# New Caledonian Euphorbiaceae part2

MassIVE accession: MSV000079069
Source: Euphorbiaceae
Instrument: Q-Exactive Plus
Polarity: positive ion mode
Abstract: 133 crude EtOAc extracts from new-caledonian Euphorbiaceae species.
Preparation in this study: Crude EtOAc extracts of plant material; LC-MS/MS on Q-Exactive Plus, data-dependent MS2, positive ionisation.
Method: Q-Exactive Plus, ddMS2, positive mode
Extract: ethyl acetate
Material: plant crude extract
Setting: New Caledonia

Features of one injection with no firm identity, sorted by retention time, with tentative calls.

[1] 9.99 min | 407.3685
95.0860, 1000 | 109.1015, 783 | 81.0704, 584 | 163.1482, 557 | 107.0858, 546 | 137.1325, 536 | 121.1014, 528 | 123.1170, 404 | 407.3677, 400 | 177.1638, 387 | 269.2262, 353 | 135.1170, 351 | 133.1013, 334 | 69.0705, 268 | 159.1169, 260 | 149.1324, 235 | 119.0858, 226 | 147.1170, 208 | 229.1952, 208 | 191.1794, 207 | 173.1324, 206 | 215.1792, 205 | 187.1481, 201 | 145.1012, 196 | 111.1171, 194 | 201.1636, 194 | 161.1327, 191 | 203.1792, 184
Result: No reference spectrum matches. Formula: undetermined. Low-mass fragments fit 173.1324 C13H17+, 163.1482 C12H19+, 137.1325 C10H17+, 119.0858 C9H11+, 111.1171 C8H15+, 109.1015 C8H13+, 107.0858 C8H11+, 95.0860 C7H11+, 81.0704 C6H9+, 69.0705 C5H9+.

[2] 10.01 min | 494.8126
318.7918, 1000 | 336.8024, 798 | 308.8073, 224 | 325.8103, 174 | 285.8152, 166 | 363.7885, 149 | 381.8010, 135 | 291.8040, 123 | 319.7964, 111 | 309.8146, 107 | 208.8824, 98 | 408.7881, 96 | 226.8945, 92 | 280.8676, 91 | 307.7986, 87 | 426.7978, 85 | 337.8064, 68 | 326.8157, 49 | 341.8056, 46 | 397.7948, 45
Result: Likely inorganic or metal-containing ion. (p = 0.80)

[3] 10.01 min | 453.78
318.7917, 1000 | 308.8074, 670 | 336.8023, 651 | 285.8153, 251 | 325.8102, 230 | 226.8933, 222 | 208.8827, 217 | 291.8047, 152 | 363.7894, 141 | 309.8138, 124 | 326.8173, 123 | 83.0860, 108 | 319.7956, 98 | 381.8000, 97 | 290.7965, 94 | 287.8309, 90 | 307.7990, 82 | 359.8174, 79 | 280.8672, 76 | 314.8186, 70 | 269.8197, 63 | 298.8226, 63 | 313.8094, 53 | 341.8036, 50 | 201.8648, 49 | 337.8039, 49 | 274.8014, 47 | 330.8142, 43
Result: Likely inorganic or metal-containing ion. (p = 0.80)

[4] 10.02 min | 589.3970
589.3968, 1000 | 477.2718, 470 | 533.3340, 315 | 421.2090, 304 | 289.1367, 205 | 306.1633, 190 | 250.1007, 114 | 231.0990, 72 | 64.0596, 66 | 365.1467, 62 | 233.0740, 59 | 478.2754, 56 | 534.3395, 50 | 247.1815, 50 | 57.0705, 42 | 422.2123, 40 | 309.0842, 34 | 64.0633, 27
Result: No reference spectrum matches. Formula: undetermined. Low-mass fragments fit 57.0705 C4H9+.

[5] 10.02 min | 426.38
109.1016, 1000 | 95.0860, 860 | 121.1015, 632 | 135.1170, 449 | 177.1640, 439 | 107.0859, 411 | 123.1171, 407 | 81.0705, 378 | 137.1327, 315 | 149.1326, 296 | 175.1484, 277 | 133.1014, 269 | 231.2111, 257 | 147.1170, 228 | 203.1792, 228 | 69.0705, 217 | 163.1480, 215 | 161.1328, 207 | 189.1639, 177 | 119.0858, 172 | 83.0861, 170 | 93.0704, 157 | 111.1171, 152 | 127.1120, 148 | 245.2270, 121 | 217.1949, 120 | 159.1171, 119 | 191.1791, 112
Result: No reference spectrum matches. Formula: undetermined. Low-mass fragments fit 163.1480 C12H19+, 137.1327 C10H17+, 127.1120 C8H15O+, 119.0858 C9H11+, 111.1171 C8H15+, 109.1016 C8H13+, 107.0859 C8H11+, 95.0860 C7H11+, 93.0704 C7H9+, 83.0861 C6H11+, 81.0705 C6H9+, 69.0705 C5H9+.

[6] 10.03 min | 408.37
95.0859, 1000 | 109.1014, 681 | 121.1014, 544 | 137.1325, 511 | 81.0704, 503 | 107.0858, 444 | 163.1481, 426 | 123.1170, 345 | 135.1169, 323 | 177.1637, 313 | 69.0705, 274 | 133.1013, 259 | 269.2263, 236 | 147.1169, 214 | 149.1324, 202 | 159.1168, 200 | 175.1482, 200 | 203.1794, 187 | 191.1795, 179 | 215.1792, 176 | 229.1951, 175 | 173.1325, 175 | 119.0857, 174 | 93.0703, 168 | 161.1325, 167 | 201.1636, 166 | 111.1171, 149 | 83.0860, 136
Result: Ion formula probably C30H47+. The selected precursor is its M+1 isotope peak. (p = 0.74)

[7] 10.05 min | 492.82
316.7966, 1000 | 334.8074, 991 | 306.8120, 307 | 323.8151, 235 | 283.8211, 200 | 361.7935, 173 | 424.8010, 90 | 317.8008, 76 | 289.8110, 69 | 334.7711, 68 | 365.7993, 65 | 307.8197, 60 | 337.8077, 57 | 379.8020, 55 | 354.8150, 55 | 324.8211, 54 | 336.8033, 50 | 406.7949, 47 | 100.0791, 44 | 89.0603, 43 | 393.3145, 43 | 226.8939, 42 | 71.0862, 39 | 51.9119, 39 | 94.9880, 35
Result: Likely inorganic or metal-containing ion. (p = 0.80)

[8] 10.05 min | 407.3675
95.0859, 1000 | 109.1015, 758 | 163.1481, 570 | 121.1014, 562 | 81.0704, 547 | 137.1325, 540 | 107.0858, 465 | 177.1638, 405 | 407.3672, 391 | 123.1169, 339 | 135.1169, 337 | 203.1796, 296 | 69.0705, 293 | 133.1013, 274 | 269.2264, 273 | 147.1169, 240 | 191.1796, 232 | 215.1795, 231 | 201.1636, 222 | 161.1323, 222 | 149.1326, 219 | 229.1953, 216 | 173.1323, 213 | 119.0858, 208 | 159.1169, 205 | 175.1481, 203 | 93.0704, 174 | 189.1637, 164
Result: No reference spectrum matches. Formula: undetermined. Low-mass fragments fit 173.1323 C13H17+, 163.1481 C12H19+, 137.1325 C10H17+, 119.0858 C9H11+, 109.1015 C8H13+, 107.0858 C8H11+, 95.0859 C7H11+, 93.0704 C7H9+, 81.0704 C6H9+, 69.0705 C5H9+.

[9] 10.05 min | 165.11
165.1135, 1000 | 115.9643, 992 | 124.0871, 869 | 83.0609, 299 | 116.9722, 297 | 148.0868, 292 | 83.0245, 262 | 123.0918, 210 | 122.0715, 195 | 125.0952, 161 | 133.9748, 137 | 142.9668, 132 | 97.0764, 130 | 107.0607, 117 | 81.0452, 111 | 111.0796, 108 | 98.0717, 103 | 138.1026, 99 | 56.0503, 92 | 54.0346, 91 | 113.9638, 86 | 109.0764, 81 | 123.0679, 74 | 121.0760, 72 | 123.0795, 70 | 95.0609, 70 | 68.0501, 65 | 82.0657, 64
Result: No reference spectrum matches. Formula: undetermined. Low-mass fragments fit 98.0717 C4H8N3+, 97.0764 C5H9N2+, 83.0609 C4H7N2+, 82.0657 C5H8N+, 68.0501 C4H6N+, 56.0503 C3H6N+, 54.0346 C3H4N+.

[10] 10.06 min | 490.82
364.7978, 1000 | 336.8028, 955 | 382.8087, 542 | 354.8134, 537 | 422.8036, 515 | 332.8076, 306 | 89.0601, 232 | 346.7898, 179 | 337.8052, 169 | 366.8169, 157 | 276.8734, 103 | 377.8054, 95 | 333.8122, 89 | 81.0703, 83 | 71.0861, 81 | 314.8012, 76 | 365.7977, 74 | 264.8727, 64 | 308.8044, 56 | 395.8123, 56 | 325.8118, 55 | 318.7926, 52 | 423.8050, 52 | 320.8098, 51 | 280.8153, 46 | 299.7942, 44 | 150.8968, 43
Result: Likely inorganic or metal-containing ion. (p = 0.80)

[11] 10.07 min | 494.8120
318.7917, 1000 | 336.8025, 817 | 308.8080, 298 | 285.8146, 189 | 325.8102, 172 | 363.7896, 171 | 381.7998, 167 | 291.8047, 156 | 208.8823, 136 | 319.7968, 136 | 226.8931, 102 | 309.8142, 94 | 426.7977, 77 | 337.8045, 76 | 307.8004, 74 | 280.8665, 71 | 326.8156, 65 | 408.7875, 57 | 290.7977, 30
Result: Likely inorganic or metal-containing ion. (p = 0.80)

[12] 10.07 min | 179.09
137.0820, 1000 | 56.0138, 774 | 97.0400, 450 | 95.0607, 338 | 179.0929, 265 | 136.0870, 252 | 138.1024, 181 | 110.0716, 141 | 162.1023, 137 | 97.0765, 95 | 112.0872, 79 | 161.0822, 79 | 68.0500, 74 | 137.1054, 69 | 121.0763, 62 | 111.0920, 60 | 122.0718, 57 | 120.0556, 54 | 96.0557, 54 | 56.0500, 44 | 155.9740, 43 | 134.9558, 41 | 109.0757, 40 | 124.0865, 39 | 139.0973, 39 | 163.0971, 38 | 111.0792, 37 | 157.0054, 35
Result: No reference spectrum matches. Formula: undetermined. Low-mass fragments fit 112.0872 C5H10N3+, 111.0920 C6H11N2+, 110.0716 C5H8N3+, 97.0765 C5H9N2+, 97.0400 C4H5N2O+, 96.0557 C4H6N3+, 95.0607 C5H7N2+, 68.0500 C4H6N+, 56.0138 C2H2NO+.

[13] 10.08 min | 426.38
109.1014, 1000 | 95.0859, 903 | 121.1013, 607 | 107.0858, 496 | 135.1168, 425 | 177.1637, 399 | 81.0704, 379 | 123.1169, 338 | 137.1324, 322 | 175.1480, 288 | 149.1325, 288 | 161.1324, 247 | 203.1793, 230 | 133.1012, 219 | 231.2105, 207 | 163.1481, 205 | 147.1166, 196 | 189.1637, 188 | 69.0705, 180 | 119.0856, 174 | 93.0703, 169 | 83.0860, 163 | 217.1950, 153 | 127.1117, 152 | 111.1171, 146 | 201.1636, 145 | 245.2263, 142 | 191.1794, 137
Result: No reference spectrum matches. Formula: undetermined. Low-mass fragments fit 163.1481 C12H19+, 137.1324 C10H17+, 127.1117 C8H15O+, 119.0856 C9H11+, 111.1171 C8H15+, 109.1014 C8H13+, 107.0858 C8H11+, 95.0859 C7H11+, 93.0703 C7H9+, 83.0860 C6H11+, 81.0704 C6H9+, 69.0705 C5H9+.

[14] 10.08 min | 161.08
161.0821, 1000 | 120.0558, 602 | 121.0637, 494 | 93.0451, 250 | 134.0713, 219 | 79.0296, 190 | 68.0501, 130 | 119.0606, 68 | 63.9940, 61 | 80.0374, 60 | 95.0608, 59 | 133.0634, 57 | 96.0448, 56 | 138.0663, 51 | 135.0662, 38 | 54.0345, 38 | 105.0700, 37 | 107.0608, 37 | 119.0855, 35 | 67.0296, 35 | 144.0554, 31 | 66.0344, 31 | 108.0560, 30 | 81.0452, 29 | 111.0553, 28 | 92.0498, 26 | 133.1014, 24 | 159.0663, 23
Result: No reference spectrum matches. Formula: undetermined. Low-mass fragments fit 144.0554 C8H6N3+, 108.0560 C5H6N3+, 107.0608 C6H7N2+, 96.0448 C5H6NO+, 95.0608 C5H7N2+, 93.0451 C5H5N2+, 79.0296 C4H3N2+, 68.0501 C4H6N+, 67.0296 C3H3N2+, 66.0344 C4H4N+, 54.0345 C3H4N+.

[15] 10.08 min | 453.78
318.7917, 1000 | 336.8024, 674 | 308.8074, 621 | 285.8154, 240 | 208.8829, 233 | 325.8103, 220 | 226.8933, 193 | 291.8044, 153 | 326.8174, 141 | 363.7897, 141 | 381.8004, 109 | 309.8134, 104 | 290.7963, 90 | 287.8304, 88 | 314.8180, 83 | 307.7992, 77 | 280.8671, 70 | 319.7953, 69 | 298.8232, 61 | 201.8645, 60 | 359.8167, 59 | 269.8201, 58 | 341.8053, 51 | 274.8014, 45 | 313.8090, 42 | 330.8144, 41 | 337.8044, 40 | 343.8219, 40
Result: Likely inorganic or metal-containing ion. (p = 0.80)

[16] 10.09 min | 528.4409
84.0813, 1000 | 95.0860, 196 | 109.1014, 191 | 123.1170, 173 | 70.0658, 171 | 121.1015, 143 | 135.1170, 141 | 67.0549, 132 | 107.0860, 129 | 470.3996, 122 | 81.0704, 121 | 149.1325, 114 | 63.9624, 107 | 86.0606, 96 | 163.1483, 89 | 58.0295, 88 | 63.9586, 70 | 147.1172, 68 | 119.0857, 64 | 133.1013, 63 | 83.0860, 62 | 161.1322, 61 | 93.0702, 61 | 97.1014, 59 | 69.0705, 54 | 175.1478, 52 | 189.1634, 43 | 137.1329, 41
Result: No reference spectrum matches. Formula: undetermined. Low-mass fragments fit 163.1483 C12H19+, 119.0857 C9H11+, 109.1014 C8H13+, 107.0860 C8H11+, 97.1014 C7H13+, 95.0860 C7H11+, 93.0702 C7H9+, 86.0606 C4H8NO+, 84.0813 C5H10N+, 83.0860 C6H11+, 81.0704 C6H9+, 70.0658 C4H8N+, 69.0705 C5H9+, 67.0549 C5H7+, 58.0295 C2H4NO+.

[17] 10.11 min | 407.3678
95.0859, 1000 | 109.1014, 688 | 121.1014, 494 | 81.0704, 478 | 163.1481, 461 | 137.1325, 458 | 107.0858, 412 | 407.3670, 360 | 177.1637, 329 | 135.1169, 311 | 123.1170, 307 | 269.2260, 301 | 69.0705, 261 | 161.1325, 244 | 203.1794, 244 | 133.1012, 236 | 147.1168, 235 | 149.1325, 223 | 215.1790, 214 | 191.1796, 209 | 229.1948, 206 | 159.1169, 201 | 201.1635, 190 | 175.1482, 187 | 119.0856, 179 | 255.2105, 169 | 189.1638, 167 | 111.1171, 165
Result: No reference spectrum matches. Formula: undetermined. Low-mass fragments fit 163.1481 C12H19+, 137.1325 C10H17+, 119.0856 C9H11+, 111.1171 C8H15+, 109.1014 C8H13+, 107.0858 C8H11+, 95.0859 C7H11+, 81.0704 C6H9+, 69.0705 C5H9+.

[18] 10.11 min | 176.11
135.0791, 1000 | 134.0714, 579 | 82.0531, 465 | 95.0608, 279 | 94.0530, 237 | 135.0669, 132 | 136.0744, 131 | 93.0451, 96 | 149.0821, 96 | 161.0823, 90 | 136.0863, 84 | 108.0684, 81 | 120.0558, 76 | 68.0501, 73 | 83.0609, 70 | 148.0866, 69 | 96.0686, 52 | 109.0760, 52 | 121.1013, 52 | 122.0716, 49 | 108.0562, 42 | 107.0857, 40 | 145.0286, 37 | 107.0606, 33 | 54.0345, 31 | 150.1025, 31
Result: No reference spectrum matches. Formula: undetermined.

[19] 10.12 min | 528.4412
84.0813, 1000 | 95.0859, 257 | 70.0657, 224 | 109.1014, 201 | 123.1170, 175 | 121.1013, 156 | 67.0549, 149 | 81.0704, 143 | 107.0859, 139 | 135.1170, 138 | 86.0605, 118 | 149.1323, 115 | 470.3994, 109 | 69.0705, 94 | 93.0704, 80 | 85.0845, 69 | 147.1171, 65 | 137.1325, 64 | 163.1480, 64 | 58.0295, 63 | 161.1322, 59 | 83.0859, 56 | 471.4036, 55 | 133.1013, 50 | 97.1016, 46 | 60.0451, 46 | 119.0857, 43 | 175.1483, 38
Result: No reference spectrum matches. Formula: undetermined. Low-mass fragments fit 163.1480 C12H19+, 137.1325 C10H17+, 109.1014 C8H13+, 107.0859 C8H11+, 95.0859 C7H11+, 93.0704 C7H9+, 86.0605 C4H8NO+, 84.0813 C5H10N+, 83.0859 C6H11+, 81.0704 C6H9+, 70.0657 C4H8N+, 69.0705 C5H9+, 67.0549 C5H7+, 58.0295 C2H4NO+.
